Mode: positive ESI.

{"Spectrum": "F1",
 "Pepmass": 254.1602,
 "msms": [[98.059, 18, "C5H8NO+ (C6H12N4O lost)"], [122.095, 6, "C8H12N+ (C3H8N4O2 lost)"], [125.070, 27, "C6H9N2O+ (C5H11N3O lost)"], [166.132, 9, "C9H16N3+ (C2H4N2O2 lost)"], [167.117, 71, "C9H15N2O+ (C2H5N3O lost)"], [168.121, 6], [194.128, 29, "C10H16N3O+ (CH4N2O lost)"], [195.112, 100, "C10H15N2O2+ (CH5N3 lost)"], [196.115, 13], [254.160, 10]]}
[M+H]+ of C11H19N5O2; a weak lead is Verpacamide A, NC(N)=NCCCC1NC(=O)C2CCCN2C1=O or something close to it. Likely class: Carboxylic acids and derivatives. tR 0.4 min.
Ranked candidates for C11H19N5O2 [M+H]+: Verpacamide A, NC(N)=NCCCC1NC(=O)C2CCCN2C1=O 67% | not listed 33%

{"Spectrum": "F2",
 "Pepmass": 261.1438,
 "msms": [[86.096, 56, "C5H12N+ (C6H9NO5 lost)"], [129.100, 26], [130.048, 23, "C5H8NO3+ (C6H13NO2 lost)"], [130.086, 48, "C6H12NO2+ (C5H9NO3 lost)"], [132.100, 25, "C6H14NO2+ (C5H7NO3 lost)"], [147.112, 46, "C6H15N2O2+ (C5H6O3 lost)"], [157.130, 26], [195.109, 25], [226.154, 31], [244.164, 100]]}
Likely formula C11H20N2O5 ([M+H]+, ion C11H21N2O5+). Likely class: Carboxylic acids and derivatives. A better scan would help confirm this. tR 0.5 min.

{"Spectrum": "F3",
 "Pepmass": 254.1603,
 "msms": [[98.059, 7, "C5H8NO+ (C6H12N4O lost)"], [125.070, 17, "C6H9N2O+ (C5H11N3O lost)"], [167.117, 29, "C9H15N2O+ (C2H5N3O lost)"], [194.127, 5, "C10H16N3O+ (CH4N2O lost)"], [195.112, 100, "C10H15N2O2+ (CH5N3 lost)"], [196.115, 13], [254.160, 7, "precursor"]]}
[M+H]+ of C11H19N5O2; a weak lead is Verpacamide A, NC(N)=NCCCC1NC(=O)C2CCCN2C1=O or something close to it. Likely class: Carboxylic acids and derivatives. tR 0.5 min.
Ranked candidates for C11H19N5O2 [M+H]+: Verpacamide A, NC(N)=NCCCC1NC(=O)C2CCCN2C1=O 68% | not listed 32%

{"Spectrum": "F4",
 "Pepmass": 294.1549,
 "msms": [[84.079, 17], [107.047, 14], [112.047, 25], [120.080, 100, "C8H10N+ (C4H14O7 lost)"], [128.105, 28, "C7H14NO+ (C5H10O6 lost)"], [129.103, 14], [130.048, 27, "C5H8NO3+ (C7H16O4 lost)"], [152.056, 37], [216.065, 14], [230.138, 27, "C11H20NO4+ (CH2O2 + H2O lost)"]]}
Likely formula C12H23NO7 ([M+H]+, ion C12H24NO7+). A better scan would help confirm this. tR 0.5 min.

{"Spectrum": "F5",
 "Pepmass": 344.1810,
 "msms": [[102.055, 27, "C4H8NO2+"], [116.069, 100, "C5H10NO2+"], [181.096, 12, "C9H13N2O2+ (C6H13NO4 lost)"], [183.113, 7, "C9H15N2O2+ (C6H11NO4 lost)"], [201.122, 78, "C9H17N2O3+ (C6H9NO3 lost)"], [202.126, 8], [209.092, 9, "C10H13N2O3+ (C5H13NO3 lost)"], [227.102, 72, "C10H15N2O4+ (C5H11NO2 lost)"], [228.105, 10], [229.119, 14, "C10H17N2O4+ (C5H9NO2 lost)"]]}
[M+H]+ of C15H25N3O6; a weak lead is Glu-Val-Pro, CC(C)C(NC(=O)C(N)CCC(=O)O)C(=O)N1CCCC1C(=O)O or something close to it. Likely class: Carboxylic acids and derivatives. tR 0.6 min.
Ranked candidates for C15H25N3O6 [M+H]+: Glu-Val-Pro, CC(C)C(NC(=O)C(N)CCC(=O)O)C(=O)N1CCCC1C(=O)O 56% | not listed 44%

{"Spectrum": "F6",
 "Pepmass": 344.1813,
 "msms": [[84.044, 9, "C4H6NO+"], [102.053, 34, "C4H8NO2+"], [116.070, 100, "C5H10NO2+"], [117.073, 9], [181.097, 14, "C9H13N2O2+ (C6H13NO4 lost)"], [201.121, 68, "C9H17N2O3+ (C6H9NO3 lost)"], [209.090, 9, "C10H13N2O3+ (C5H13NO3 lost)"], [227.101, 78, "C10H15N2O4+ (C5H11NO2 lost)"], [228.104, 11], [229.118, 15, "C10H17N2O4+ (C5H9NO2 lost)"]]}
[M+H]+ of C15H25N3O6; a weak lead is Glu-Val-Pro, CC(C)C(NC(=O)C(N)CCC(=O)O)C(=O)N1CCCC1C(=O)O or something close to it. Likely class: Carboxylic acids and derivatives. tR 0.6 min.
Ranked candidates for C15H25N3O6 [M+H]+: Glu-Val-Pro, CC(C)C(NC(=O)C(N)CCC(=O)O)C(=O)N1CCCC1C(=O)O 55% | not listed 45%

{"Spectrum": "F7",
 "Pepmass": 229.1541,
 "msms": [[85.039, 7, "C3H5N2O+ (C8H16O2 lost)"], [86.077, 7], [86.096, 26, "C5H12N+ (C6H9NO3 lost)"], [113.107, 13, "C6H13N2+ (C5H8O3 lost)"], [116.070, 100, "C5H10NO2+ (C6H11NO lost)"], [117.074, 12], [129.104, 6], [132.104, 8], [141.100, 13, "C7H13N2O+ (C4H8O2 lost)"], [181.102, 6]]}
Likely formula C11H20N2O3 ([M+H]+, ion C11H21N2O3+). Likely class: Carboxylic acids and derivatives. tR 0.8 min.

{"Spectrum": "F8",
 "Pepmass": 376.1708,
 "msms": [[86.095, 21, "C5H12N+"], [132.099, 26], [141.100, 21, "C7H13N2O+"], [166.087, 16, "C9H12NO2+"], [181.060, 100, "C8H9N2O3+ (C7H17NO5 lost)"], [199.072, 45, "C8H11N2O4+ (C7H15NO4 lost)"], [201.123, 66, "C9H17N2O3+ (C6H9NO5 lost)"], [212.090, 25, "C10H14NO4+ (C5H12N2O4 lost)"], [217.082, 21, "C8H13N2O5+ (C7H13NO3 lost)"], [247.127, 23, "C10H19N2O5+ (C5H7NO3 lost)"]]}
[M+H]+ of C15H25N3O8; a weak lead is Glu-Asp-Leu, CC(C)CC(NC(=O)C(CC(=O)O)NC(=O)C(N)CCC(=O)O)C(=O)O or something close to it. Likely class: Polypeptides. tR 0.9 min.
Ranked candidates for C15H25N3O8 [M+H]+: Glu-Asp-Leu, CC(C)CC(NC(=O)C(CC(=O)O)NC(=O)C(N)CCC(=O)O)C(=O)O 18% | Glu-Asp-Ile, CCC(C)C(NC(=O)C(CC(=O)O)NC(=O)C(N)CCC(=O)O)C(=O)O 8% | not listed 74%

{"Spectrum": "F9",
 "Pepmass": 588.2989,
 "msms": [[187.107, 100, "C8H15N2O3+"], [202.082, 17], [268.091, 11], [285.118, 43], [286.101, 41], [303.129, 27], [304.112, 16], [357.177, 11], [385.171, 19], [403.177, 10]]}
Ion formula probably C24H42N7O10+. tR 0.9 min.

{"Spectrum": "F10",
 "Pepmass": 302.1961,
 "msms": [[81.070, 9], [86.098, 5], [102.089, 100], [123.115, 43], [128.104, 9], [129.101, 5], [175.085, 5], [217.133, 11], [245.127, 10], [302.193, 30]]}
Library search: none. No formula scored well. Small ions: 81.070 C6H9+. tR 1.0 min.

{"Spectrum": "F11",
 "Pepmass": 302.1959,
 "msms": [[98.059, 12, "C5H8NO+"], [102.091, 25, "C5H12NO+"], [120.081, 18, "C8H10N+ (C7H18O5 lost)"], [123.116, 8, "C9H15+ (C6H13NO5 lost)"], [175.084, 9], [200.106, 21, "C13H14NO+ (C2H14O4 lost)"], [217.131, 63], [245.128, 100], [287.152, 11], [302.196, 9, "precursor"]]}
The ion is C15H28NO5+. A better scan would help confirm this. tR 1.0 min.

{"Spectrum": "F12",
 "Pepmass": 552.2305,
 "msms": [[136.074, 52, "C8H10NO+"], [137.077, 4], [159.075, 8, "C6H11N2O3+"], [187.072, 7], [203.101, 100, "C8H15N2O4+"], [204.104, 13], [366.170, 4, "C22H24NO4+ (C2H10N4O6 lost)"]]}
[M+H]+ of C24H33N5O10; a weak lead is CC(NC(=O)C(N)CC(=O)O)C(=O)NC(Cc1ccc(O)cc1)C(=O)N1CCCC1C(=O)NC(CO)C(=O)O or something close to it. Likely class: Polypeptides. tR 1.1 min.
Ranked candidates for C24H33N5O10 [M+H]+: CC(NC(=O)C(N)CC(=O)O)C(=O)NC(Cc1ccc(O)cc1)C(=O)N1CCCC1C(=O)NC(CO)C(=O)O 55% | not listed 45%

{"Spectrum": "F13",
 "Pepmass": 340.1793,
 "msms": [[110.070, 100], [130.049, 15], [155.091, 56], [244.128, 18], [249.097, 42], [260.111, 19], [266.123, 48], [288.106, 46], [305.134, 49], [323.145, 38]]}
Reads as metal adduct ion. tR 1.2 min.

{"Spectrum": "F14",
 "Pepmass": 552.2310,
 "msms": [[136.075, 52, "C8H10NO+"], [137.078, 9], [159.074, 7], [187.070, 7, "C7H11N2O4+"], [203.102, 100, "C8H15N2O4+"], [204.106, 11], [366.167, 4]]}
[M+H]+ of C24H33N5O10; a weak lead is CC(NC(=O)C(N)CC(=O)O)C(=O)NC(Cc1ccc(O)cc1)C(=O)N1CCCC1C(=O)NC(CO)C(=O)O or something close to it. Likely class: Polypeptides. tR 1.2 min.
Ranked candidates for C24H33N5O10 [M+H]+: CC(NC(=O)C(N)CC(=O)O)C(=O)NC(Cc1ccc(O)cc1)C(=O)N1CCCC1C(=O)NC(CO)C(=O)O 55% | not listed 45%

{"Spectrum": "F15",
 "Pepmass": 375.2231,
 "msms": [[86.097, 17, "C5H12N+"], [129.100, 100], [143.116, 56], [157.096, 52, "C7H13N2O2+"], [171.112, 49, "C8H15N2O2+"], [197.131, 21], [199.069, 23, "C8H11N2O4+ (C8H20N2O2 lost)"], [201.124, 25, "C9H17N2O3+ (C7H14N2O3 lost)"], [205.111, 17], [217.084, 27, "C13H13O3+ (C3H18N4O3 lost)"]]}
Likely formula C16H30N4O6 ([M+H]+, ion C16H31N4O6+). A better scan would help confirm this. tR 1.2 min.

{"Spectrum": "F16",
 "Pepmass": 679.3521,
 "msms": [[110.073, 18], [155.089, 19], [244.129, 56], [249.099, 21], [266.125, 43, "C11H16N5O3+"], [323.148, 34], [408.233, 49], [436.227, 82], [437.234, 18], [679.351, 100, "precursor"]]}
Likely formula C29H46N10O9 ([M+H]+, ion C29H47N10O9+). Likely class: Polypeptides. A better scan would help confirm this. tR 1.2 min.
Ranked candidates for C29H46N10O9 [M+H]+: CC(C)CC(NC(=O)CNC(=O)C(CCC(N)=O)NC(=O)C(N)Cc1cnc[nH]1)C(=O)N1CCCC1C(=O)NC(CCC(N)=O)C(=O)O 42% | CCC(C)C(NC(=O)CNC(=O)C(CCC(N)=O)NC(=O)C(N)Cc1cnc[nH]1)C(=O)N1CCCC1C(=O)NC(CCC(N)=O)C(=O)O (in silico) 5% | not listed 53%

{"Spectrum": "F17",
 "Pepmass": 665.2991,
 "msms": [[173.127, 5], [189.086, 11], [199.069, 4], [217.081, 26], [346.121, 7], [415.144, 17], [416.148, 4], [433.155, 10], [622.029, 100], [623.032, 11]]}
Likely formula C26H44N6O14 ([M+H]+, ion C26H45N6O14+). Much of the strong signal is not assigned to this ion. tR 1.3 min.

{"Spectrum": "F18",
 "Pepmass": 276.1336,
 "msms": [[120.078, 100], [121.082, 13], [186.089, 26, "C12H12NO+ (C2H6N2O2 lost)"], [231.112, 36, "C13H15N2O2+ (CH3NO lost)"], [232.117, 4]]}
[M+H]+ of C14H17N3O3; a weak lead is Cyclo(S-Phe-S-Gln), NC(=O)CCC1NC(=O)C(Cc2ccccc2)NC1=O or something close to it. Likely class: Carboxylic acids and derivatives. tR 1.4 min.
Ranked candidates for C14H17N3O3 [M+H]+: Cyclo(S-Phe-S-Gln), NC(=O)CCC1NC(=O)C(Cc2ccccc2)NC1=O 64% | not listed 36%

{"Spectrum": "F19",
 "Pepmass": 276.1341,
 "msms": [[84.044, 6, "C4H6NO+ (C10H12N2O2 lost)"], [91.054, 4, "C7H7+ (C7H11N3O3 lost)"], [103.055, 6, "C8H7+ (C6H11N3O3 lost)"], [110.076, 6], [120.080, 100, "C8H10N+ (C6H8N2O3 lost)"], [121.082, 20], [186.091, 15, "C12H12NO+ (C2H6N2O2 lost)"], [231.111, 12, "C13H15N2O2+ (CH3NO lost)"], [232.116, 6]]}
[M+H]+ of C14H17N3O3; a weak lead is Cyclo(S-Phe-S-Gln), NC(=O)CCC1NC(=O)C(Cc2ccccc2)NC1=O or something close to it. Likely class: Carboxylic acids and derivatives. tR 1.4 min.
Ranked candidates for C14H17N3O3 [M+H]+: Cyclo(S-Phe-S-Gln), NC(=O)CCC1NC(=O)C(Cc2ccccc2)NC1=O 63% | not listed 37%

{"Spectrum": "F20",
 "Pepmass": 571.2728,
 "msms": [[185.056, 13], [187.106, 100, "C8H15N2O3+"], [230.112, 9, "C9H16N3O4+"], [240.096, 11, "C10H14N3O4+"], [258.112, 12, "C15H16NO3+"], [268.091, 50, "C11H14N3O5+"], [286.102, 30, "C11H16N3O6+"], [298.115, 12], [339.162, 10], [367.164, 14, "C21H23N2O4+"]]}
Likely formula C24H38N6O10 ([M+H]+, ion C24H39N6O10+). tR 1.4 min.

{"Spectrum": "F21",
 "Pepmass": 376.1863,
 "msms": [[116.068, 42], [119.049, 8, "C8H7O+"], [136.076, 100, "C8H10NO+"], [137.079, 6], [212.091, 8, "C10H14NO4+ (C9H12N2O lost)"], [229.115, 7, "C10H17N2O4+ (C9H9NO lost)"], [233.129, 99, "C13H17N2O2+ (C6H9NO3 lost)"], [234.130, 16], [261.125, 17], [279.133, 20, "C14H19N2O4+ (C5H7NO lost)"]]}
[M+H]+ of C19H25N3O5; a weak lead is Pro-Tyr-Pro, O=C(NC(Cc1ccc(O)cc1)C(=O)N1CCCC1C(=O)O)C1CCCN1 or something close to it. tR 1.5 min.
Ranked candidates for C19H25N3O5 [M+H]+: Pro-Tyr-Pro, O=C(NC(Cc1ccc(O)cc1)C(=O)N1CCCC1C(=O)O)C1CCCN1 61% | Tyr-Pro-Pro, NC(Cc1ccc(O)cc1)C(=O)N1CCCC1C(=O)N1CCCC1C(=O)O 8% | not listed 31%

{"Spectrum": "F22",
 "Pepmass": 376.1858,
 "msms": [[116.070, 33, "C5H10NO2+"], [136.074, 100, "C8H10NO+"], [137.076, 4], [229.117, 4, "C10H17N2O4+ (C9H9NO lost)"], [233.128, 100, "C13H17N2O2+ (C6H9NO3 lost)"], [234.129, 14], [279.130, 15, "C14H19N2O4+ (C5H7NO lost)"], [280.136, 4]]}
[M+H]+ of C19H25N3O5; a weak lead is Pro-Tyr-Pro, O=C(NC(Cc1ccc(O)cc1)C(=O)N1CCCC1C(=O)O)C1CCCN1 or something close to it. tR 1.5 min.
Ranked candidates for C19H25N3O5 [M+H]+: Pro-Tyr-Pro, O=C(NC(Cc1ccc(O)cc1)C(=O)N1CCCC1C(=O)O)C1CCCN1 62% | Tyr-Pro-Pro, NC(Cc1ccc(O)cc1)C(=O)N1CCCC1C(=O)N1CCCC1C(=O)O 8% | not listed 30%

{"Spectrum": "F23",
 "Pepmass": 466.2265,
 "msms": [[173.130, 17], [223.107, 6], [241.115, 16], [266.114, 9], [338.165, 30], [339.171, 7], [421.208, 35], [422.203, 8], [449.199, 15, "C19H30N4NaO7+ (NH3 lost)"], [466.228, 100, "precursor"]]}
Likely formula C19H33N5O7 ([M+Na]+, ion C19H33N5NaO7+). A better scan would help confirm this. tR 1.5 min.

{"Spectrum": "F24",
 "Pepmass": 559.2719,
 "msms": [[86.095, 11, "C5H12N+"], [131.120, 6], [147.076, 22, "C5H11N2O3+"], [197.134, 9], [217.113, 6], [244.128, 100, "C10H18N3O4+"], [328.117, 8], [453.168, 7], [476.102, 6], [535.685, 6]]}
Likely formula C23H38N6O10 ([M+H]+, ion C23H39N6O10+). Likely class: Polypeptides. A better scan would help confirm this. tR 1.7 min.

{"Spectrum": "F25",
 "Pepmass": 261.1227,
 "msms": [[91.055, 23, "C7H7+ (C7H10N2O3 lost)"], [107.048, 100, "C7H7O+ (C7H10N2O2 lost)"], [108.050, 23], [113.069, 17, "C5H9N2O+ (C9H8O2 lost)"], [136.077, 75], [154.073, 41], [155.079, 30, "C7H11N2O2+ (C7H6O lost)"], [188.107, 13, "C12H14NO+ (C2H3NO2 lost)"], [233.127, 12, "C13H17N2O2+ (CO lost)"], [261.122, 28, "precursor"]]}
[M+H]+ of C14H16N2O3; probably cyclo(tyrosyl-prolyl), O=C1NC(Cc2ccc(O)cc2)C(=O)N2CCCC12 or a near isomer. tR 1.7 min.
Ranked candidates for C14H16N2O3 [M+H]+: cyclo(tyrosyl-prolyl), O=C1NC(Cc2ccc(O)cc2)C(=O)N2CCCC12 85% | not listed 15%

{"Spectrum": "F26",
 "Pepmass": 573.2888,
 "msms": [[120.079, 17, "C8H10N+"], [187.107, 43, "C8H15N2O3+"], [199.106, 54, "C9H15N2O3+"], [217.133, 29, "C13H17N2O+"], [227.101, 100], [234.109, 26], [330.169, 18, "C19H24NO4+"], [331.162, 20], [428.213, 52], [573.285, 22, "precursor"]]}
Likely formula C24H40N6O10 ([M+H]+, ion C24H41N6O10+). A better scan would help confirm this. tR 1.7 min.

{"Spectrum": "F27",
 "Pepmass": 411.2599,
 "msms": [[116.069, 15, "C5H10NO2+"], [171.148, 8, "C9H19N2O+"], [213.122, 100, "C10H17N2O3+ (C10H18N2O2 lost)"], [214.126, 12]]}
[M+H]+ of C20H34N4O5; probably CC(C)C(N)C(=O)NC(C(=O)N1CCCC1C(=O)N1CCCC1C(=O)O)C(C)C or a near isomer. Likely class: Polypeptides. tR 1.8 min.
Ranked candidates for C20H34N4O5 [M+H]+: CC(C)C(N)C(=O)NC(C(=O)N1CCCC1C(=O)N1CCCC1C(=O)O)C(C)C 78% | not listed 22%

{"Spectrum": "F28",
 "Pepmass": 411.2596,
 "msms": [[116.069, 12, "C5H10NO2+"], [171.148, 9, "C9H19N2O+"], [213.123, 100, "C10H17N2O3+ (C10H18N2O2 lost)"], [214.127, 11]]}
[M+H]+ of C20H34N4O5; probably CC(C)C(N)C(=O)NC(C(=O)N1CCCC1C(=O)N1CCCC1C(=O)O)C(C)C or a near isomer. Likely class: Polypeptides. tR 1.8 min.
Ranked candidates for C20H34N4O5 [M+H]+: CC(C)C(N)C(=O)NC(C(=O)N1CCCC1C(=O)N1CCCC1C(=O)O)C(C)C 78% | not listed 22%

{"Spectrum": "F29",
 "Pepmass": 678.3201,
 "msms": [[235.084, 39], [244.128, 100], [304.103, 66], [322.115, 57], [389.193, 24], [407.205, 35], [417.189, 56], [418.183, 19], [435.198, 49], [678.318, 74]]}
Ion formula probably C29H44N9O10+. tR 1.8 min.

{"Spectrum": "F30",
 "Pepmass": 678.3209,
 "msms": [[147.076, 22, "C5H11N2O3+"], [235.082, 46, "C10H11N4O3+"], [244.127, 87], [304.103, 71], [322.113, 91], [389.190, 35], [407.203, 62], [417.186, 100], [435.197, 73], [678.319, 98, "precursor"]]}
Ion formula probably C29H44N9O10+. tR 1.9 min.

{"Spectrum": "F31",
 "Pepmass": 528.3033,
 "msms": [[147.079, 31], [183.149, 94, "C10H19N2O+"], [199.109, 22], [211.144, 94, "C11H19N2O2+"], [217.118, 100, "C9H17N2O4+"], [218.121, 17], [244.127, 80, "C10H18N3O4+"], [257.110, 18], [312.189, 48, "C15H26N3O4+"], [318.158, 23, "C8H24N5O8+"]]}
Likely formula C24H41N5O8 ([M+H]+, ion C24H42N5O8+). tR 1.9 min.

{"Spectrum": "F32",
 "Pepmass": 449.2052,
 "msms": [[104.051, 36, "C4H10NS+"], [116.070, 49, "C5H10NO2+"], [130.085, 70, "C6H12NO2+"], [157.095, 31, "C7H13N2O2+"], [175.107, 58, "C7H15N2O3+"], [185.091, 100, "C8H13N2O3+"], [185.128, 15, "C9H17N2O2+"], [203.103, 49, "C8H15N2O4+"], [247.111, 40, "C10H19N2O3S+"], [316.129, 17]]}
[M+H]+ of C18H32N4O7S; a weak lead is CSCCC(NC(=O)C(NC(=O)C(N)C(C)O)C(C)O)C(=O)N1CCCC1C(=O)O or something close to it. Likely class: Carboxylic acids and derivatives. tR 1.9 min.
Ranked candidates for C18H32N4O7S [M+H]+: CSCCC(NC(=O)C(NC(=O)C(N)C(C)O)C(C)O)C(=O)N1CCCC1C(=O)O 59% | not listed 41%

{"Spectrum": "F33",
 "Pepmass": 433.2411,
 "msms": [[110.070, 3, "C5H8N3+"], [138.051, 21], [150.055, 3, "C8H8NO2+"], [235.109, 9], [237.120, 3], [239.138, 16], [240.139, 3], [336.188, 56], [337.189, 9], [433.243, 100, "precursor"]]}
[M+Na]+ of C20H34N4O5; a weak lead is CC(C)C(N)C(=O)NC(C(=O)N1CCCC1C(=O)N1CCCC1C(=O)O)C(C)C or something close to it. tR 1.9 min.
Ranked candidates for C20H34N4O5 [M+Na]+: CC(C)C(N)C(=O)NC(C(=O)N1CCCC1C(=O)N1CCCC1C(=O)O)C(C)C 62% | not listed 38%

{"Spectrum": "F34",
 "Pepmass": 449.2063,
 "msms": [[104.052, 29, "C4H10NS+"], [116.070, 44, "C5H10NO2+"], [130.084, 45], [141.063, 14], [157.099, 15], [175.108, 37, "C7H15N2O3+"], [185.091, 100, "C8H13N2O3+"], [203.102, 36, "C8H15N2O4+"], [247.109, 24, "C10H19N2O3S+"], [316.131, 12, "C13H22N3O4S+ (C5H11NO3 lost)"]]}
[M+H]+ of C18H32N4O7S; a weak lead is CSCCC(NC(=O)C(NC(=O)C(N)C(C)O)C(C)O)C(=O)N1CCCC1C(=O)O or something close to it. tR 1.9 min.
Ranked candidates for C18H32N4O7S [M+H]+: CSCCC(NC(=O)C(NC(=O)C(N)C(C)O)C(C)O)C(=O)N1CCCC1C(=O)O 58% | not listed 42%

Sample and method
Source: Staphylococcus aureus
Acquired on: impact
Time: 1.0 h
Strain: LAC
Method: positive polarity, MS2
Medium: RPMI + 10% LB
Project: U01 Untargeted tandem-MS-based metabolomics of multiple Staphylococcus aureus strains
